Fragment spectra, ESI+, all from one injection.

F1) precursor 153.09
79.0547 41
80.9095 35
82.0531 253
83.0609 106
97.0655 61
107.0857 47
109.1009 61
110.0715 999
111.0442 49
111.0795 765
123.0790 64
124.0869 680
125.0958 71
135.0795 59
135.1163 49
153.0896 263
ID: By mass alone: 124.0869 C6H10N3+, 109.1009 C8H13+, 97.0655 C6H9O+, 83.0609 C4H7N2+. No confident formula. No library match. RT 0.0 min.

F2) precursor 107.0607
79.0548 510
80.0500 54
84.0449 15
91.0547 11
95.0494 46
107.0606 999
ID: By mass alone: 80.0500 C5H6N+, 79.0548 C6H7+. No confident formula. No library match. RT 0.1 min.

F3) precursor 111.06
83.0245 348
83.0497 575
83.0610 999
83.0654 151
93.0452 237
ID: No confident formula. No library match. RT 0.1 min.

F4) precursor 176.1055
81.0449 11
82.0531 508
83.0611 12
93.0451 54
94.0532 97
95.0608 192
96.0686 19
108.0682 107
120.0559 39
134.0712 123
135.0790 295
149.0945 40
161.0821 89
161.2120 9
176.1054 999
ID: By mass alone: 161.0821 C8H9N4+, 134.0712 C7H8N3+. No confident formula. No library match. RT 0.1 min.

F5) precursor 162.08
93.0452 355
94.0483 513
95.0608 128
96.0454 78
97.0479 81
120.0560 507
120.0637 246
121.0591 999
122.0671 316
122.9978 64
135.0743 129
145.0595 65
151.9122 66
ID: By mass alone: 95.0608 C5H7N2+, 93.0452 C5H5N2+. No confident formula. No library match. RT 0.1 min.

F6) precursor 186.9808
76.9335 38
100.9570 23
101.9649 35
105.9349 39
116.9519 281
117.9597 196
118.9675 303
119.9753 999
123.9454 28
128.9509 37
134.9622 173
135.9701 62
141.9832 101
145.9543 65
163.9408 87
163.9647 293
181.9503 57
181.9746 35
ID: Reads as inorganic or metal-containing ion. Confidence 0.80. RT 0.2 min.

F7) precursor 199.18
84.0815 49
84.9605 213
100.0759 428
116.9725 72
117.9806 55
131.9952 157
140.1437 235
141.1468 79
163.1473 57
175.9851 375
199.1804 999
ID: By mass alone: 140.1437 C9H18N+, 100.0759 C5H10NO+, 84.0815 C5H10N+. No confident formula. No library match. RT 0.1 min.

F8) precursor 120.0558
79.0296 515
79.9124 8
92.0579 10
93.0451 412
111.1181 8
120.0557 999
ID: By mass alone: 93.0451 C5H5N2+, 79.0296 C4H3N2+. No confident formula. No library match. RT 0.1 min.

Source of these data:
Organism: Homo sapiens
Mass spectrometer: Q Exactive
Material: feces
Method: Q Exactive
Project: AMG SeedGrant
Repository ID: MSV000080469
